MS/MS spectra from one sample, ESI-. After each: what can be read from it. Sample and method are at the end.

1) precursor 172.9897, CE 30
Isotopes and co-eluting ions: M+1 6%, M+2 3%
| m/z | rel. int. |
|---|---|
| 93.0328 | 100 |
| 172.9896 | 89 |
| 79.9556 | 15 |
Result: Likely Phenylsulfate, O=S(=O)(O)Oc1ccccc1 (C6H6O4S, [M-H]-). Retention time: 1.1 min.
Candidates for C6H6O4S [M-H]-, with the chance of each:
Phenylsulfate, O=S(=O)(O)Oc1ccccc1: 0.78
O-phenolsulfonic acid, O=S(=O)(O)c1ccccc1O: 0.05
not listed: 0.17

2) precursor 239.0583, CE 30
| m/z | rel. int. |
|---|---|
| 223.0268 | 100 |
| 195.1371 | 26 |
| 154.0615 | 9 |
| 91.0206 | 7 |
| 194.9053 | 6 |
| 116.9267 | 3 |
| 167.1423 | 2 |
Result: Ion formula probably C11H12ClN2O2-. Another ion of the same compound would help confirm this. Retention time: 1.0 min.

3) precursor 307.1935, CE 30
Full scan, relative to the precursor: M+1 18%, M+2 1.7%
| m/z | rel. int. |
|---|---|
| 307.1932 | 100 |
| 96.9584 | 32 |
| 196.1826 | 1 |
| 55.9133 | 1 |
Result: Ion formula probably C15H31O4S-. Retention time: 1.1 min.
Candidates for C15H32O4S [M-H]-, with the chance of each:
pentadecyl hydrogen sulfate, CCCCCCCCCCCCCCCOS(=O)(=O)O: 0.22
pentadecan-7-yl hydrogen sulfate, CCCCCCCCC(CCCCCC)OS(=O)(=O)O: 0.05
pentadecan-8-yl hydrogen sulfate, CCCCCCCC(CCCCCCC)OS(=O)(=O)O: 0.05
12-methyltetradecan-6-yl hydrogen sulfate, CCCCCC(CCCCCC(C)CC)OS(=O)(=O)O: 0.04
pentadecan-6-yl hydrogen sulfate, CCCCCCCCCC(CCCCC)OS(=O)(=O)O: 0.04
not listed: 0.60

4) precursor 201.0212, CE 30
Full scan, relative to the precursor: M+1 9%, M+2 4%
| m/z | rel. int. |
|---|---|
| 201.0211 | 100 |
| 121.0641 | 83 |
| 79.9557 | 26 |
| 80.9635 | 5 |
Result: Assigned ions: 121.0641 C8H9O-, 80.9635 HO3S-. Likely formula C8H10O4S ([M-H]-, ion C8H9O4S-). Retention time: 1.0 min.
Candidates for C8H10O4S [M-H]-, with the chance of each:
4-ethylphenyl hydrogen sulfate, CCc1ccc(OS(=O)(=O)O)cc1: 0.20
3-ethylphenyl sulfate, CCc1cccc(OS(=O)(=O)O)c1: 0.05
2,5-dimethylphenyl hydrogen sulfate, Cc1ccc(C)c(OS(=O)(=O)O)c1: 0.03
not listed: 0.72

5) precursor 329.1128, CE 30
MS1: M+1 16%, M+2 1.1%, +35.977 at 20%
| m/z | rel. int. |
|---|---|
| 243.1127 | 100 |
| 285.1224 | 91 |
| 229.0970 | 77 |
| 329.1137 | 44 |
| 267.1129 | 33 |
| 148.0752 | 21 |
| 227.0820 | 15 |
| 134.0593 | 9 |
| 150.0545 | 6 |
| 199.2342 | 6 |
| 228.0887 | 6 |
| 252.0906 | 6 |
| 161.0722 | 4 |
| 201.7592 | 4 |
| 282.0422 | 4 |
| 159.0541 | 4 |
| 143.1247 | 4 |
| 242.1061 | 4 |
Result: Ion formula probably C17H17N2O5-. A better scan would help confirm this. Retention time: 1.1 min.

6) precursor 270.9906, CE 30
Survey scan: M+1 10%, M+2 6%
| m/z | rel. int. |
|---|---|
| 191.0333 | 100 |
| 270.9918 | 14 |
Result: Ion formula probably C10H7O7S-. A better scan would help confirm this. Retention time: 1.0 min.

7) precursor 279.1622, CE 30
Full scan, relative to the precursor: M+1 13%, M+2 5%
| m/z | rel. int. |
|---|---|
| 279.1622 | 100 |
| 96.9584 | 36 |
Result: Likely formula C13H28O4S ([M-H]-, ion C13H27O4S-). A better scan would help confirm this. Retention time: 1.1 min.
Candidates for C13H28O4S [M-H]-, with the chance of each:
tridecyl hydrogen sulfate, CCCCCCCCCCCCCOS(=O)(=O)O: 0.27
10-methyldodecyl hydrogen sulfate, CCC(C)CCCCCCCCCOS(=O)(=O)O: 0.05
7-methyldodecyl hydrogen sulfate, CCCCCC(C)CCCCCCOS(=O)(=O)O: 0.04
2,9-dimethylundecyl hydrogen sulfate, CCC(C)CCCCCCC(C)COS(=O)(=O)O: 0.03
2-methyldodecyl hydrogen sulfate, CCCCCCCCCCC(C)COS(=O)(=O)O: 0.03
not listed: 0.58

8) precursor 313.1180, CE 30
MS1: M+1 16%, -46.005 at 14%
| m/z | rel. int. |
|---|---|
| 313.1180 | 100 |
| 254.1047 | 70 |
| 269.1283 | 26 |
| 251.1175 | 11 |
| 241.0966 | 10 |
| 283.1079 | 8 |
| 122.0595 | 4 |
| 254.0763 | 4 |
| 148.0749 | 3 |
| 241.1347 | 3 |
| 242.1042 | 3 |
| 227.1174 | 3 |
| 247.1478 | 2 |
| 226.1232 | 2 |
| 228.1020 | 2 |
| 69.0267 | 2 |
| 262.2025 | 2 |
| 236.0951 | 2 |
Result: Ion formula probably C17H17N2O4-. A better scan would help confirm this. Retention time: 1.1 min.

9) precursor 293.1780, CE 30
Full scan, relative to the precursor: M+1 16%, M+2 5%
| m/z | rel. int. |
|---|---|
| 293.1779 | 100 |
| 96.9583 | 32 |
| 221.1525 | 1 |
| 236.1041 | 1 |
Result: [M-H]- of C14H30O4S; a weak lead is Myristyl sulfate, CCCCCCCCCCCCCCOS(=O)(=O)O or something close to it. Retention time: 1.1 min.
Candidates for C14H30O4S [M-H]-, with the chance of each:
Myristyl sulfate, CCCCCCCCCCCCCCOS(=O)(=O)O: 0.50
sodium-tetradecyl-sulfate, CCCCC(CC)CCC(CC(C)C)OS(=O)(=O)O: 0.11
not listed: 0.39

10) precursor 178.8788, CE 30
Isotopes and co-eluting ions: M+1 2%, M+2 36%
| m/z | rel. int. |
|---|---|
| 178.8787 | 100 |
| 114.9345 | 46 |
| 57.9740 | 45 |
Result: Likely inorganic or metal-containing ion. A better scan would help confirm this. Retention time: 1.1 min.

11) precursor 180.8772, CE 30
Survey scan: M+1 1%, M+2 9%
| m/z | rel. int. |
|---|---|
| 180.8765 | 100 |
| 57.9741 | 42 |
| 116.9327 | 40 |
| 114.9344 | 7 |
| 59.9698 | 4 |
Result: Likely inorganic or metal-containing ion. Retention time: 1.1 min.

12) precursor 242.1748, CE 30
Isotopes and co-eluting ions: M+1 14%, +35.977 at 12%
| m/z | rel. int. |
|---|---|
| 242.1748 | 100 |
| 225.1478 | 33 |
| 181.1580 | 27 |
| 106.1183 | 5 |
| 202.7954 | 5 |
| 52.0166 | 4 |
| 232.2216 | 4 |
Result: Ion formula probably C13H24NO3-. Retention time: 1.1 min.

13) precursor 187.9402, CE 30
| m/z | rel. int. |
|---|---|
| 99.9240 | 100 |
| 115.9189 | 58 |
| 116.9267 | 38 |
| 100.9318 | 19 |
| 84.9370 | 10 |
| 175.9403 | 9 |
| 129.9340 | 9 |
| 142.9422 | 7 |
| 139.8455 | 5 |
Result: Likely inorganic or metal-containing ion. Retention time: 1.0 min.

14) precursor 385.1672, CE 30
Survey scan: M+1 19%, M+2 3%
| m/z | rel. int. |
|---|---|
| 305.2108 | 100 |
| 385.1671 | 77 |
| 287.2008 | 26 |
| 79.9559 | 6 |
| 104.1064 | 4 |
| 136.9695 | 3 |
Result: Candidate ion formulas, none certain: C19H29O6S- (score 0.21, explains 67%). Retention time: 1.1 min.

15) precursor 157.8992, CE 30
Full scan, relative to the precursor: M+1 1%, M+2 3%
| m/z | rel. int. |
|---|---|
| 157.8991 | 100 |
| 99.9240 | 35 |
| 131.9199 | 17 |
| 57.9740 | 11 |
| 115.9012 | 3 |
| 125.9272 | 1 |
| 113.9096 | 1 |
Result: Likely inorganic or metal-containing ion. Retention time: 1.1 min.

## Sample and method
Organism or sample type: Homo sapiens
Acquired on: Thermo Q Exactive Plus Orbitrap
Study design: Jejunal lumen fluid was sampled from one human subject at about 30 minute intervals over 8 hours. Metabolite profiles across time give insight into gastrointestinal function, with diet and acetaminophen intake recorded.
This injection: method: HILIC, negative mode; time: time point 18; material: jejunum lumen supernatant; factor: Time point 18
Project: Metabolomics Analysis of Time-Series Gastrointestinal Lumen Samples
